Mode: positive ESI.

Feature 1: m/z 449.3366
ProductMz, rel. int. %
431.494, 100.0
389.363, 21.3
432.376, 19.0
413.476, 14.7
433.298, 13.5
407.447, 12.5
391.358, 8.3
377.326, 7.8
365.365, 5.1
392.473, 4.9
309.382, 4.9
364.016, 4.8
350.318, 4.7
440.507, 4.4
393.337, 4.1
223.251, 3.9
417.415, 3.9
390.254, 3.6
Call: Ion formula probably C26H45N2O4+. This scan alone may not settle the call. Some main peaks are unassigned, so the spectrum may be mixed. It comes off at 4742 s.

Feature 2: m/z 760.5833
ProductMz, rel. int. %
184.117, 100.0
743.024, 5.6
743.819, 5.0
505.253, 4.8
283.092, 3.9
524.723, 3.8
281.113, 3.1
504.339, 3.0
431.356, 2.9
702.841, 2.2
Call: Ion formula probably C42H83NO8P+. This scan alone may not settle the call. Some main peaks are unassigned, so the spectrum may be mixed. It comes off at 4744 s.

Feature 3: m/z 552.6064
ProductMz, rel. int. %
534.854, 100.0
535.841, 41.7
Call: Likely inorganic or metal-containing ion. This scan alone may not settle the call. It comes off at 4750 s.

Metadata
Organism or sample type: Homo sapiens
Acquired on: LTQ Orbitrap Velos
Method: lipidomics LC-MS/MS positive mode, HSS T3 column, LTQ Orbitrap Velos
Time: 12 h
Material: primary human airway epithelial cells
Treatment: icMERS-CoV infection
Study: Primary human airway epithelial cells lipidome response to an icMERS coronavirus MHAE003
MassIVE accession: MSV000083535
